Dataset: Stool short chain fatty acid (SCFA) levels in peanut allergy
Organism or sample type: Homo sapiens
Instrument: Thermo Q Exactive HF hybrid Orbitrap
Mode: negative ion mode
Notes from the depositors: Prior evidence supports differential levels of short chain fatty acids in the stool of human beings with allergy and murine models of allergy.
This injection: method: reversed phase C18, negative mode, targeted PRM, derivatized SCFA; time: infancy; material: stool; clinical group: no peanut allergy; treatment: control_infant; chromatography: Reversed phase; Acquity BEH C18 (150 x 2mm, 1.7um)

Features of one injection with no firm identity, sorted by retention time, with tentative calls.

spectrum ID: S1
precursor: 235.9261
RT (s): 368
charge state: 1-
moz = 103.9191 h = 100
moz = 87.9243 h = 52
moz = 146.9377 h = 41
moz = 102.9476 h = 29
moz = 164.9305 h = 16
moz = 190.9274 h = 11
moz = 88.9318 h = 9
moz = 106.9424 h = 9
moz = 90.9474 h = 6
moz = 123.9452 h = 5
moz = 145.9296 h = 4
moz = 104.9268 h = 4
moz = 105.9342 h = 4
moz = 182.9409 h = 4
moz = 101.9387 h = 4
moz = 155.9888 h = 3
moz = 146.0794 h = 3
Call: Reads as inorganic or metal-containing ion.

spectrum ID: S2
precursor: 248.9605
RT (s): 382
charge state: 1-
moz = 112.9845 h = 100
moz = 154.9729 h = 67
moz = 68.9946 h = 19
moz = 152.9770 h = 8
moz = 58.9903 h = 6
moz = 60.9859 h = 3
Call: Reads as inorganic or metal-containing ion.

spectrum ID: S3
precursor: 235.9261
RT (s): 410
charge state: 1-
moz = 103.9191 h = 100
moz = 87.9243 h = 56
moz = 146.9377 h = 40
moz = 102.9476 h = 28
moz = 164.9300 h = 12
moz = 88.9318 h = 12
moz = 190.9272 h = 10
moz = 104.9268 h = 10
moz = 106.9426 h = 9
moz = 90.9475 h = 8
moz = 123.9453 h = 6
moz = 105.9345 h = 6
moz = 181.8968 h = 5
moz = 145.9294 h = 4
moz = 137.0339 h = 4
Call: Reads as inorganic or metal-containing ion.

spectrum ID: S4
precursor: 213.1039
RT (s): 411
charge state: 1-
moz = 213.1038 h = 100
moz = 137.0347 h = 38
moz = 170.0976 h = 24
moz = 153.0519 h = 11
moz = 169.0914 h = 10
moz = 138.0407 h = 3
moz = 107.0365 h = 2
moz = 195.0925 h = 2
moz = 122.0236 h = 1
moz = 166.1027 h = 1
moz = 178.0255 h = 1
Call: Neutral losses: HNCO to 170.0976.

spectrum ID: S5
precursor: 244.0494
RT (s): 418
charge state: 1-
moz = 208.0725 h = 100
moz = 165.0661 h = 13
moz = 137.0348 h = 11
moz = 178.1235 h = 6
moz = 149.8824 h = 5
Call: Best ion formula, uncertain: C9H11ClN3O3-.
Candidates for C9H11N3O3 [M+Cl]-, with the chance of each: 0.39 N'-(4-nitrophenyl)propanehydrazide, CCC(=O)NNc1ccc([N+](=O)[O-])cc1; 0.04 2-(ethylamino)-5-nitrobenzamide, CCNc1ccc([N+](=O)[O-])cc1C(N)=O; 0.57 other
Peaks: 165.0661 C8H9N2O2- (loss of CH2ClNO); 208.0725 C9H10N3O3- (loss of HCl)

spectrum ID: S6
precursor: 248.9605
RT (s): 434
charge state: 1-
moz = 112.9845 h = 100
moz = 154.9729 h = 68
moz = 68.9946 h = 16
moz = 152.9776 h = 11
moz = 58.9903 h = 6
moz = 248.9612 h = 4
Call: Reads as inorganic or metal-containing ion.

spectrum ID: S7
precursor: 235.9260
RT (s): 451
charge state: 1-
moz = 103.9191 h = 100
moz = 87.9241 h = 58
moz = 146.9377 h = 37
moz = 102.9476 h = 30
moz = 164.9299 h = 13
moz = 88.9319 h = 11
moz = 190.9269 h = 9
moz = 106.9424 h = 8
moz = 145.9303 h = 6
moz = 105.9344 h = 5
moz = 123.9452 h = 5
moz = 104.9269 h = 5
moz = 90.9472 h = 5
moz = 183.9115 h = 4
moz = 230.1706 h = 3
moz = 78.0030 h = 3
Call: Reads as inorganic or metal-containing ion.

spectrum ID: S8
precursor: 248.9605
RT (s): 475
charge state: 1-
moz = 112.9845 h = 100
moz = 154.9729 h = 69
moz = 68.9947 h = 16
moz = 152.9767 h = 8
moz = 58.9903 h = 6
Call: Reads as inorganic or metal-containing ion.

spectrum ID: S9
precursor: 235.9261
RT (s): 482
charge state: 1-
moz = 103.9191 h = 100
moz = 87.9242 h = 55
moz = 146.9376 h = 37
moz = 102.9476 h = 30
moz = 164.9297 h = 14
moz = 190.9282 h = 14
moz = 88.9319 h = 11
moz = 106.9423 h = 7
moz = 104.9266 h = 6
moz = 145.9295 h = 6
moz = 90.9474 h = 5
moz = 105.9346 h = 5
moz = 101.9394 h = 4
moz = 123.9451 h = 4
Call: Reads as inorganic or metal-containing ion.

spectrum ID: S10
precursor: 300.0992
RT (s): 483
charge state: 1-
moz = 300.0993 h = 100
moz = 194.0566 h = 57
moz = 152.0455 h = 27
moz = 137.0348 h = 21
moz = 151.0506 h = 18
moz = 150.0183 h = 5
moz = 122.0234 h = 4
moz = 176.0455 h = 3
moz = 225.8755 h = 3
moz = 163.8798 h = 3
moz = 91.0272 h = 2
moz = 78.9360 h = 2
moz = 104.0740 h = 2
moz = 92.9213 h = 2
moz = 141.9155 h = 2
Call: Tentative formulas, best first: C15H14N3O4- (score 0.48, explains 65%).

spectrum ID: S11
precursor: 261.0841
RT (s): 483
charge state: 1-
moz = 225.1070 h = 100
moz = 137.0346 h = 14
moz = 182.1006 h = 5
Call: Neutral losses: HCl to 225.1070. Tentative formulas, best first: C16H15ClF- (score 0.08, explains 48%).

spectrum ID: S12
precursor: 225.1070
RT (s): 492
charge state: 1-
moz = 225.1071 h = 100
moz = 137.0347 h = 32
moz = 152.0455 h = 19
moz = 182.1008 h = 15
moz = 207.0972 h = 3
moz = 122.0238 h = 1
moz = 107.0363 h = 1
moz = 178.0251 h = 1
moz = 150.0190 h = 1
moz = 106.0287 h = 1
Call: Neutral losses: HNCO to 182.1008.

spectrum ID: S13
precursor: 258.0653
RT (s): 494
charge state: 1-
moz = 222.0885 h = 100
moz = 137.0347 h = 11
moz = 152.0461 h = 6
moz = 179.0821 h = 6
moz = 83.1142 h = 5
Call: C10H13ClN3O3-; most likely C10H13N3O3 as [M+Cl]-. No structure assigned. Another ion of the same compound would help confirm this.
Peaks: 152.0461 C6H6N3O2-; 179.0821 C9H11N2O2- (loss of CH2ClNO); 222.0885 C10H12N3O3- (loss of HCl)

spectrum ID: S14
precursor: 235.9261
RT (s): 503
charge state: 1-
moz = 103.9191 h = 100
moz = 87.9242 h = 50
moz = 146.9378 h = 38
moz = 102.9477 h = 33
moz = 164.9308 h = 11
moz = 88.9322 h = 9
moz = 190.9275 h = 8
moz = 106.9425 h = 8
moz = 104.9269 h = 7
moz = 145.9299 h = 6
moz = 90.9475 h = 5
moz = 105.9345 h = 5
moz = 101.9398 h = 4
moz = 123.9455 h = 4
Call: Reads as inorganic or metal-containing ion.

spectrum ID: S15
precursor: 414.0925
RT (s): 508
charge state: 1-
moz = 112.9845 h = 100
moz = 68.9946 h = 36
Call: Best ion formula, uncertain: C17H15F3N3O6-. Another ion of the same compound would help confirm this.
Peaks: 68.9946 CF3-; 112.9845 C2F3O2-

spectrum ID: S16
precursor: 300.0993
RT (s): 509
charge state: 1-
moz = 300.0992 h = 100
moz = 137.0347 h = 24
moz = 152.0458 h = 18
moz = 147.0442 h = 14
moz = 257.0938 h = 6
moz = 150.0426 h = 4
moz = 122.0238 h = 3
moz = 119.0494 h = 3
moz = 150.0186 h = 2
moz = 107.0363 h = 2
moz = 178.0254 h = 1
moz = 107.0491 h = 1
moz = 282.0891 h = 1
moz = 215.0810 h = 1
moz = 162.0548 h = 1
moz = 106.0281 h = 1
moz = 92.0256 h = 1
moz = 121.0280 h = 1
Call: Best ion formula, uncertain: C15H14N3O4-.
Peaks: 107.0491 C7H7O-; 119.0494 C8H7O-; 122.0238 C6H4NO2-; 147.0442 C9H7O2-; 150.0186 C7H4NO3-; 150.0426 C7H6N2O2-•; 152.0458 C6H6N3O2-; 162.0548 C9H8NO2-; 178.0254 C7H4N3O3-; 215.0810 C12H11N2O2- (loss of C3H3NO2); 300.0992 C15H14N3O4- (precursor)

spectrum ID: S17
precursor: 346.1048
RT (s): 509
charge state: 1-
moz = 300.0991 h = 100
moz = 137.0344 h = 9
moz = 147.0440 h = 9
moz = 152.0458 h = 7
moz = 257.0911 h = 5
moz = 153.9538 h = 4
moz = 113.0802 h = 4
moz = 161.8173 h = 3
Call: Best ion formula, uncertain: C16H16N3O6-. A better scan would help confirm this.

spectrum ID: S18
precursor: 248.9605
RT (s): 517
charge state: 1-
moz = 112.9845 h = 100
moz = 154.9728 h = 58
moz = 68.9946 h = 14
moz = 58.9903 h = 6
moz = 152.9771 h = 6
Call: Reads as inorganic or metal-containing ion.

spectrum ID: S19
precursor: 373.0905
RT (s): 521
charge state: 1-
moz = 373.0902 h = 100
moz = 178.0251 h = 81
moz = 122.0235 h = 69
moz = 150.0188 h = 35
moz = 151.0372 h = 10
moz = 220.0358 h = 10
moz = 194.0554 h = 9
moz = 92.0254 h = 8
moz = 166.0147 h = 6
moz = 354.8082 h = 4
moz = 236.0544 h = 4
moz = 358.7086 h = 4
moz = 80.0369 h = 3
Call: No annotation.

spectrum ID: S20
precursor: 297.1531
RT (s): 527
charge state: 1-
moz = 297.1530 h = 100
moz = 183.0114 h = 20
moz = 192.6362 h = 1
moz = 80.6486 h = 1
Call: C16H25O3S-; most likely C16H26O3S as [M-H]-. No structure assigned. A better scan would help confirm this.
Candidates for C16H26O3S [M-H]-, with the chance of each: 0.17 4-decan-3-ylbenzenesulfonic acid, CCCCCCCC(CC)c1ccc(S(=O)(=O)O)cc1; 0.06 4-decan-2-ylbenzenesulfonic acid, CCCCCCCCC(C)c1ccc(S(=O)(=O)O)cc1; 0.04 4-decylbenzenesulfonic acid, CCCCCCCCCCc1ccc(S(=O)(=O)O)cc1; 0.04 4-decan-5-ylbenzenesulfonic acid, CCCCCC(CCCC)c1ccc(S(=O)(=O)O)cc1; 0.03 C10-LAS, CCCCCCC(CCC)c1ccc(S(=O)(=O)O)cc1; 0.66 other
Peaks: 183.0114 C8H7O3S-; 297.1530 C16H25O3S- (precursor)

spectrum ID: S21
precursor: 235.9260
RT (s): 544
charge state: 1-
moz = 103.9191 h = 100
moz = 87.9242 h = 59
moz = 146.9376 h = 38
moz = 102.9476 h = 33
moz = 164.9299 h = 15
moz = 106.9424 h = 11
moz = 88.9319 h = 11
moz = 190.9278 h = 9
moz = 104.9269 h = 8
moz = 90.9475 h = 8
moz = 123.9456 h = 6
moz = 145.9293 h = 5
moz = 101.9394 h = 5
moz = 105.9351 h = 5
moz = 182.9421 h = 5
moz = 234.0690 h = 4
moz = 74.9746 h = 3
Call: Reads as inorganic or metal-containing ion.

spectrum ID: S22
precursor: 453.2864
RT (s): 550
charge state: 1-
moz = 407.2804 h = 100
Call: Best ion formula, uncertain: C26H37N4O3-.
Peaks: 407.2804 C25H35N4O- (loss of CH2O2)

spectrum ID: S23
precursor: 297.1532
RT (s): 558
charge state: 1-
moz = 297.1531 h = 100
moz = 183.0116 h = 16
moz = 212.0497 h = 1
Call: Reads as metal adduct ion.

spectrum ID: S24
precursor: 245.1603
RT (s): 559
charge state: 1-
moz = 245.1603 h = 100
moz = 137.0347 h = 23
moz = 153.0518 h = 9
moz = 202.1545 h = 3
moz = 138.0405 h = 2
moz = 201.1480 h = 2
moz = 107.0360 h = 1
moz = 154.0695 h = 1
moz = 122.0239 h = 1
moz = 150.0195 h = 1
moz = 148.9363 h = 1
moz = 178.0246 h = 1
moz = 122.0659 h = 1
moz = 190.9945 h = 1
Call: Neutral losses: HNCO to 202.1545.

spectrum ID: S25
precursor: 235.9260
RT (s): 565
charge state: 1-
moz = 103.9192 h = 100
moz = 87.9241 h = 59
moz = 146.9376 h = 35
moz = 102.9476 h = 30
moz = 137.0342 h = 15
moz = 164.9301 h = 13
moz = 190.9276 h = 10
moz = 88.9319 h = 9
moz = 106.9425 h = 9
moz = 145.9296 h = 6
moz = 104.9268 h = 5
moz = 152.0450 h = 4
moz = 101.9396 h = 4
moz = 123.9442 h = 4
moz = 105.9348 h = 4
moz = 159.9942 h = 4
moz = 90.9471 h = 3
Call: Reads as inorganic or metal-containing ion.
